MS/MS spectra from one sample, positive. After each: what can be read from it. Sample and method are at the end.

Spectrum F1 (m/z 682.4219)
strong (>30%): 89.0597 [C4H9O2+] 133.0862 [C6H13O3+]
medium (5-30%): 87.0441 [C4H7O2+] 101.0598 [C5H9O2+] 145.0861 [C7H13O3+] 177.1123 [C8H17O4+]
weak (<5%): 90.0631 131.0706 134.0895
Best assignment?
Ion C29H64NO16+, likely [M+NH4]+ of C29H60O16; structure open. Estimated probability 0.79. RT = 2.8 min.
Chance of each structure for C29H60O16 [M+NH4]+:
- OCCOCCOCCOCCOCCOCCOCCOCC(O)COCCOCCOCCOCCOCCOCCO (in silico) 0.09
- COC(O)COCCOCCOCCOCCOCCOCCOCCOCCOCCOCCOCCOCCOCCO 0.05
- OCCOCCOCCOCCOCCOCCOCC(O)CC(O)COCCOCCOCCOCCOCCOCCO (in silico) 0.03
- none of these 0.83

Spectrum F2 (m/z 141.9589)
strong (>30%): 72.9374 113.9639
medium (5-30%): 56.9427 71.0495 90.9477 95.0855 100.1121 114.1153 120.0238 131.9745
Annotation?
Likely inorganic or metal-containing ion. Estimated probability 0.80. RT = 2.8 min

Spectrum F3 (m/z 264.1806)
strong (>30%): 113.0598 [C6H9O2+]
medium (5-30%): 59.0496 [C3H7O+] 85.0649 [C5H9O+] 93.0700 [C7H9+] 99.0441 [C5H7O2+] 101.0597 [C5H9O2+] 109.0650 [C7H9O+] 115.0755 [C6H11O2+] 122.0714 182.0497
Annotation?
Ion formula probably C12H26NO5+. Estimated probability 0.63. RT = 2.8 min

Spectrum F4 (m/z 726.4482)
strong (>30%): 89.0598 [C4H9O2+] 133.0862 [C6H13O3+]
medium (5-30%): 87.0441 [C4H7O2+] 101.0598 [C5H9O2+] 177.1123 [C8H17O4+]
weak (<5%): 90.0630 99.0441 131.0705 134.0896 145.0862 [C7H13O3+]
Annotation?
Ion C31H68NO17+, likely [M+NH4]+ of C31H64O17; structure open. Class: Glycerolipids. Estimated probability 0.81. RT = 2.8 min.
Chance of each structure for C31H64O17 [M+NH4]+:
- OCCOCCOCCOCCOCCOCCOCCOCC(O)COCCOCCOCCOCCOCCOCCOCCO (in silico) 0.07
- OCCOCCOCCOCCOCCOCCOCCOCCOCC(O)COCCOCCOCCOCCOCCOCCO (in silico) 0.03
- none of these 0.90

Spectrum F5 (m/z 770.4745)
strong (>30%): 89.0598 [C4H9O2+] 133.0862 [C6H13O3+]
medium (5-30%): 87.0442 [C4H7O2+] 101.0599 [C5H9O2+] 145.0863 [C7H13O3+] 177.1123 [C8H17O4+]
weak (<5%): 73.0651 90.0631 221.1391
Annotation?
Ion C33H72NO18+, likely [M+NH4]+ of C33H68O18; structure open. Estimated probability 0.89. RT = 2.9 min.
Chance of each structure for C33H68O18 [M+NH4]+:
- OCCOCCOCCOCCOCCOCC(COCCOCCOCCOCCOCCO)OCCOCCOCCOCCOCCO 0.13
- none of these 0.87

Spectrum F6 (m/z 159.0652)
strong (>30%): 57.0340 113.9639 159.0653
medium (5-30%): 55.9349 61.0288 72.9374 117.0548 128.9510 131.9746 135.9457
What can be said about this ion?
The ion is C7H11O4+. RT = 2.9 min

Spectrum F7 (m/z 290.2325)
strong (>30%): 109.1013 [C8H13+] 127.1120 [C8H15O+] 209.1539 [C13H21O2+ (loss of C2H11NO2)] 227.1643 [C13H23O3+ (loss of C2H9NO)]
medium (5-30%): 99.0441 [C5H7O2+] 123.0807 [C8H11O+] 151.1120 [C10H15O+] 191.1434 [C13H19O+ (loss of C2H13NO3)] 210.1573 228.1677
Best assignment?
Ion C15H32NO4+, likely [M+NH4]+ of C15H28O4; structure open. Estimated probability 0.85. RT = 2.9 min

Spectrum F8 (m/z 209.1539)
strong (>30%): 124.0759 133.1015 [C10H13+ (loss of C3H8O2)] 137.0964 [C9H13O+ (loss of C4H8O)]
medium (5-30%): 107.0856 [C8H11+] 121.1014 [C9H13+ (loss of C4H8O2)] 123.0806 [C8H11O+ (loss of C5H10O)] 135.0807 [C9H11O+ (loss of C4H10O)] 149.1326 [C11H17+ (loss of C2H4O2)] 151.1119 [C10H15O+ (loss of C3H6O)] 164.1071
Annotation?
Ion C13H21O2+, likely [M+H]+ of C13H20O2; structure open. Estimated probability 0.88. RT = 2.9 min

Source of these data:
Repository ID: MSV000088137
